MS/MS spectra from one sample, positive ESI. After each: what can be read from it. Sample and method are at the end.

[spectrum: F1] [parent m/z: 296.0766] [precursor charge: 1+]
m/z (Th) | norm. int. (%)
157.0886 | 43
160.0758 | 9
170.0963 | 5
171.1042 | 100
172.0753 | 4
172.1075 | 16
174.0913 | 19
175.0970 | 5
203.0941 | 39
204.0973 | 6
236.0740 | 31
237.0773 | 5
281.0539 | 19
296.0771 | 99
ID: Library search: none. Ranked ion formulas (unconfirmed): C14H18NO2S2+, score 0.35. RT 1481 s.

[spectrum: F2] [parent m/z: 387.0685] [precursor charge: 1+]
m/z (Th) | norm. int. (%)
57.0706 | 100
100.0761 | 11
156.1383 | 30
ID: Best ion formula, uncertain: C19H19N2OS3+. This ion alone may not settle the call. RT 2205 s.
Fragment ions: m/z 100.0761 C5H10NO+ | m/z 57.0706 C4H9+

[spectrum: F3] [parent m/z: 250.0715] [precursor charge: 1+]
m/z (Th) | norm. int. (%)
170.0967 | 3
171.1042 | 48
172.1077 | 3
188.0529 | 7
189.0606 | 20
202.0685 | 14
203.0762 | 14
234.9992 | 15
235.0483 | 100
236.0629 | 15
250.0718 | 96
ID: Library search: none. Ranked ion formulas (unconfirmed): C13H16NS2+, score 0.85. The first would be C13H15NS2 as [M+H]+. Under C13H16NS2+: assigned ions: 202.0685 C12H12NS+, 188.0529 C11H10NS+. Mass differences fit CH4S to 202.0685. RT 1705 s.

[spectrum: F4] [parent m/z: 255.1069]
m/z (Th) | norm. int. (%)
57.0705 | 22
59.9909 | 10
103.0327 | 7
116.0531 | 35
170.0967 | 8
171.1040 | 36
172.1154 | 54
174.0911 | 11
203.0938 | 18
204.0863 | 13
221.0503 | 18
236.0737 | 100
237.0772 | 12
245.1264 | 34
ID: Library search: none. No confident formula. Small ions: 57.0705 C4H9+. RT 2017 s.

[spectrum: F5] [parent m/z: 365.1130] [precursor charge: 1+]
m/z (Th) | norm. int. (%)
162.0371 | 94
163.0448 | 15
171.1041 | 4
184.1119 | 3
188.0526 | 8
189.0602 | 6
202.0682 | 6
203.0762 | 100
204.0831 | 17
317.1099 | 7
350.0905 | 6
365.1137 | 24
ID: Best ion formula, uncertain: C21H21N2S2+. RT 1857 s.
Fragment ions: m/z 365.1137 precursor | m/z 317.1099 C20H17N2S+ (CH4S lost) | m/z 202.0682 C12H12NS+ | m/z 188.0526 C11H10NS+ | m/z 162.0371 C9H8NS+

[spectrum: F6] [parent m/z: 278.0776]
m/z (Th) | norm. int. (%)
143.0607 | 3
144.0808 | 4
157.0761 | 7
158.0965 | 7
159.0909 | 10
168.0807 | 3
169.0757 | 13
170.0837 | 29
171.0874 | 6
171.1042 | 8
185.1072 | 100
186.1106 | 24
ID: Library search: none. No confident formula. RT 1557 s.

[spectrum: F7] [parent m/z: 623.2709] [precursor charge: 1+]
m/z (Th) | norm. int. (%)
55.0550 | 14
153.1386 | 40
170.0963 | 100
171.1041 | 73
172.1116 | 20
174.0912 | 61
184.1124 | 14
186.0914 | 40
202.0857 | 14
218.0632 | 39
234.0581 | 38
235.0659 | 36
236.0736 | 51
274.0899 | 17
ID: Best ion formula, uncertain: C33H43N4O4S2+. RT 1998 s.
Fragment ions: m/z 235.0659 C10H11N4OS+ | m/z 186.0914 C12H12NO+ | m/z 184.1124 C13H14N+ | m/z 172.1116 C12H14N+ | m/z 153.1386 C9H17N2+ | m/z 55.0550 C4H7+

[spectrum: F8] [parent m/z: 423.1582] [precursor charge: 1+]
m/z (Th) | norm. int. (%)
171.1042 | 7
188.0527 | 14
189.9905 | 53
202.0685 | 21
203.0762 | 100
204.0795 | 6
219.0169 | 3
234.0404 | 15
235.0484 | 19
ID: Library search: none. Ranked ion formulas (unconfirmed): C20H27N2O6S+, score 0.08. RT 2395 s.

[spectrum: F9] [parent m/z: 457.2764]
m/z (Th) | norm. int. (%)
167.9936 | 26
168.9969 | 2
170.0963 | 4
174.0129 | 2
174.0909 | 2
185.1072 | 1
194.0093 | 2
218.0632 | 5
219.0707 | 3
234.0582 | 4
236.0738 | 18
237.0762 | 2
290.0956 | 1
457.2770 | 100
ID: Ion formula C22H42NaO8+; adduct and structure open. This ion alone may not settle the call. RT 1536 s.

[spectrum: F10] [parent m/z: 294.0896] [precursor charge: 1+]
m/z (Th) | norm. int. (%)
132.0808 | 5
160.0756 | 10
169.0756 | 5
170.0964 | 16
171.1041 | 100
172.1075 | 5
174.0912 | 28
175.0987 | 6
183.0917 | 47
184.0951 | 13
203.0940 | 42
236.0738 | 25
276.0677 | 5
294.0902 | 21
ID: Ion C13H16N3O3S+, likely [M+H]+ of C13H15N3O3S; structure open. RT 1533 s.
Fragment ions: m/z 294.0902 precursor | m/z 183.0917 C12H11N2+ | m/z 169.0756 C11H9N2+ | m/z 160.0756 C10H10NO+ | m/z 132.0808 C9H10N+

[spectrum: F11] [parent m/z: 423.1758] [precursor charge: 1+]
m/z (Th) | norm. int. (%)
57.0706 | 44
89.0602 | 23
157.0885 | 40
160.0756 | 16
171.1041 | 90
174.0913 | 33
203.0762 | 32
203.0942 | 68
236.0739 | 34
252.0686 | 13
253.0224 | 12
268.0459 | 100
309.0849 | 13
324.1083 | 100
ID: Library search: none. No confident formula. Small ions: 89.0602 C4H9O2+, 57.0706 C4H9+. Possible markers: 89.0602 (polyethylene glycol unit). RT 1982 s.

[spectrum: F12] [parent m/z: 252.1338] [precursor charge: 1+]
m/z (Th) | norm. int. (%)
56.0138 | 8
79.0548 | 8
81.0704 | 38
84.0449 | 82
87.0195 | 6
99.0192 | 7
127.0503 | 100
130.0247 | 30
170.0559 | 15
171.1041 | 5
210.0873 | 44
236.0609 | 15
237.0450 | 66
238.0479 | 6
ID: Ion C12H18N3O3+, likely [M+H]+ of C12H17N3O3; structure open. RT 1322 s.
Possible structures for C12H17N3O3 [M+H]+ (probability): 1,3-bis(prop-2-enyl)-5-propyl-1,3,5-triazinane-2,4,6-trione, C=CCn1c(=O)n(CC=C)c(=O)n(CCC)c1=O 13% | C=CCn1c(=O)n(CC=C)c(=O)n(C(C)C)c1=O 9% | 2,4-bis(prop-2-enoxy)-6-propoxy-1,3,5-triazine, C=CCOc1nc(OCC=C)nc(OCCC)n1 5% | not listed 73%
Fragment ions: m/z 210.0873 C9H12N3O3+ (C3H6 lost) | m/z 170.0559 C6H8N3O3+ (C6H10 lost) | m/z 130.0247 C3H4N3O3+ | m/z 127.0503 C5H7N2O2+ | m/z 99.0192 C3H3N2O2+ | m/z 87.0195 C2H3N2O2+ | m/z 84.0449 C4H6NO+ | m/z 81.0704 C6H9+ | m/z 79.0548 C6H7+ | m/z 56.0138 C2H2NO+

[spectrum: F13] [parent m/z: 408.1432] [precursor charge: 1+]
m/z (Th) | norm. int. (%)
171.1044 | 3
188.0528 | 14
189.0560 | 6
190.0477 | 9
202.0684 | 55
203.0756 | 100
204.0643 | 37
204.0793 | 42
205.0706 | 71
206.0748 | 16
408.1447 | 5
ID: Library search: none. Ranked ion formulas (unconfirmed): C20H26NO6S+, score 0.11. RT 2456 s.

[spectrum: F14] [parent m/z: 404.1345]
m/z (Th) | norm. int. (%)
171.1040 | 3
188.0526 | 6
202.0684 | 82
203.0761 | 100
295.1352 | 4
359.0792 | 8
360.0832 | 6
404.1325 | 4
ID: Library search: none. Ranked ion formulas (unconfirmed): C21H26NO3S2+, score 0.39. RT 2468 s.

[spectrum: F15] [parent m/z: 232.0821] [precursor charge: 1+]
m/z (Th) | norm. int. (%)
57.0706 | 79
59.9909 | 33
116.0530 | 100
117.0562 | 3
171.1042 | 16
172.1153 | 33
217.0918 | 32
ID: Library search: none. Ranked ion formulas (unconfirmed): C10H18NOS2+, score 0.45. Small ions: 57.0706 C4H9+. RT 1464 s.

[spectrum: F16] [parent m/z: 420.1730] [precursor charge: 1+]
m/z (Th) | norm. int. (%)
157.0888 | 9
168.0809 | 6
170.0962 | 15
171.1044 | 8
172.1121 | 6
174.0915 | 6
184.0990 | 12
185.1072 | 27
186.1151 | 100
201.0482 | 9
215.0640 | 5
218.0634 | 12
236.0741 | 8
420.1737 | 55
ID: Best ion formula, uncertain: C24H26N3O2S+. RT 1317 s.
Fragment ions: m/z 420.1737 precursor | m/z 218.0634 C12H12NOS+ | m/z 215.0640 C12H11N2S+ | m/z 201.0482 C11H9N2S+ | m/z 185.1072 C12H13N2+ | m/z 172.1121 C12H14N+

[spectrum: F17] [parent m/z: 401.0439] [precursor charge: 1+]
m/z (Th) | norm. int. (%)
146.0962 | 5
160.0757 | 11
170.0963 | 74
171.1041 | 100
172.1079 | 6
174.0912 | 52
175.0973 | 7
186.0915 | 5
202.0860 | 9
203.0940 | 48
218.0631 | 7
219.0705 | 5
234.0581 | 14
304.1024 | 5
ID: Ion C19H17N2O2S3+, likely [M+H]+ of C19H16N2O2S3; structure open. RT 1781 s.
Fragment ions: m/z 234.0581 C12H12NO2S+ | m/z 202.0860 C12H12NO2+ | m/z 186.0915 C12H12NO+ | m/z 160.0757 C10H10NO+ | m/z 146.0962 C10H12N+

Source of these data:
Source given for the study: environmental samples
Run details: method: carbonyl derivatization
Study: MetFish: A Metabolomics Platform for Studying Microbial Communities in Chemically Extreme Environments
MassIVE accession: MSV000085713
